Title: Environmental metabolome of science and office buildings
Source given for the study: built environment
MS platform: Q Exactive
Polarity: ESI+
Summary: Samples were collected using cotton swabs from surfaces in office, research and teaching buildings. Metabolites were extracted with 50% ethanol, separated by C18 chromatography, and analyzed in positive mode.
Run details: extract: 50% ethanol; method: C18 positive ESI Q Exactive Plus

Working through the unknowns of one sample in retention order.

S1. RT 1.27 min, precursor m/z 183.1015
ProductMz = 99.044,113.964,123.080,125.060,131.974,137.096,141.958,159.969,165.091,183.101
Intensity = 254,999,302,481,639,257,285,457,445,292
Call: Likely formula C10H14O3 ([M+H]+, ion C10H15O3+).

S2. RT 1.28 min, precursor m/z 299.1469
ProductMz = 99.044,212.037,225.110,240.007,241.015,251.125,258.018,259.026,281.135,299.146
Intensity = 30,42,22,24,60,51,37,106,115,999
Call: Ion formula probably C13H24NaO6+. This scan alone may not settle the call.
Fragment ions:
- 99.044 = C5H7O2+
- 225.110 = C10H18NaO4+ (C3H6O2 lost)
- 251.125 = C12H20NaO4+ (CH4O2 lost)
- 281.135 = C13H22NaO5+ (H2O lost)
- 299.146 = C13H24NaO6+ (precursor)

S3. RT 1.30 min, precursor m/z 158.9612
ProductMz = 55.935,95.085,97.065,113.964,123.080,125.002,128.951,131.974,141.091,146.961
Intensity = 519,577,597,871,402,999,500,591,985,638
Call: Reads as iron adduct ion (FeC3H5NO3+).

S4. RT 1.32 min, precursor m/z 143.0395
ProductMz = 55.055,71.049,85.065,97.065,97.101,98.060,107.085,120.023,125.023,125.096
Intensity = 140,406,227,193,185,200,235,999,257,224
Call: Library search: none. No formula scored well. Low-mass fragments fit 98.060 C5H8NO+, 97.065 C6H9O+, 71.049 C4H7O+.

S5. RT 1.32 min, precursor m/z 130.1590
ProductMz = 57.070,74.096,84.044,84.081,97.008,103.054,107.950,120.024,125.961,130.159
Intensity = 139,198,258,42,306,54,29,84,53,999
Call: Ion formula probably C8H20N+.

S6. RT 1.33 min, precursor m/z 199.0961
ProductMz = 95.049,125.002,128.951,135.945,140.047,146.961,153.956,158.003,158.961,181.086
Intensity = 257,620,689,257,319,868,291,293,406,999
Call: Likely formula C10H14O4 ([M+H]+, ion C10H15O4+). Some main peaks are unassigned, so the spectrum may be mixed.

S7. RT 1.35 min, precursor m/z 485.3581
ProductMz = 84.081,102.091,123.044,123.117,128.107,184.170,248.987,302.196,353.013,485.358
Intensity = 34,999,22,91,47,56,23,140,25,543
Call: [M+H]+ of C26H48N2O6, probably CC1(C)CC(OC(=O)CCC(=O)OC2CC(C)(C)N(CCO)C(C)(C)C2)CC(C)(C)N1CCO. Likely class: Piperidines.
Candidates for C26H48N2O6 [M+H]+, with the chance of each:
- 0.72 CC1(C)CC(OC(=O)CCC(=O)OC2CC(C)(C)N(CCO)C(C)(C)C2)CC(C)(C)N1CCO
- 0.04 CCON1C(C)(C)CC(OC(=O)CCC(=O)OC2CC(C)(C)N(OCC)C(C)(C)C2)CC1(C)C
- 0.24 none of these
Fragment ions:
- 102.091 = C5H12NO+
- 123.117 = C9H15+
- 128.107 = C7H14NO+
- 184.170 = C11H22NO+ (piece *C1CC(C)(C)N(CCO)C(C)(C)C1)
- 302.196 = C15H28NO5+ (piece *OC(=O)CCC(=O)OC1CC(C)(C)N(CCO)C(C)(C)C1)
- 485.358 = C26H49N2O6+ (precursor)

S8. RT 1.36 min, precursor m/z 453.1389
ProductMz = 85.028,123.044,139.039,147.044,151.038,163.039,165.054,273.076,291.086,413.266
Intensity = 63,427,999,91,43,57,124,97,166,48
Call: [M+H]+ of C21H24O11; a weak lead is Catechin 7-O-glucopyranoside, OCC1OC(Oc2cc(O)c3c(c2)OC(c2ccc(O)c(O)c2)C(O)C3)C(O)C(O)C1O or something close to it. Likely class: Flavonoids.
Candidates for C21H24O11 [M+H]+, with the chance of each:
- 0.50 Catechin 7-O-glucopyranoside, OCC1OC(Oc2cc(O)c3c(c2)OC(c2ccc(O)c(O)c2)C(O)C3)C(O)C(O)C1O
- 0.17 Catechin-5-O-glucoside, OCC1OC(Oc2cc(O)cc3c2CC(O)C(c2ccc(O)c(O)c2)O3)C(O)C(O)C1O
- 0.07 Catechin 4'-O-glucopyranoside, OCC1OC(Oc2ccc(C3Oc4cc(O)cc(O)c4CC3O)cc2O)C(O)C(O)C1O
- 0.05 Catechin 3'-glucoside, OCC1OC(Oc2cc(C3Oc4cc(O)cc(O)c4CC3O)ccc2O)C(O)C(O)C1O
- 0.21 none of these
Fragment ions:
- 85.028 = C4H5O2+
- 123.044 = C7H7O2+
- 139.039 = C7H7O3+
- 147.044 = C9H7O2+
- 151.038 = C8H7O3+
- 163.039 = C9H7O3+
- 165.054 = C9H9O3+
- 273.076 = C15H13O5+
- 291.086 = C15H15O6+
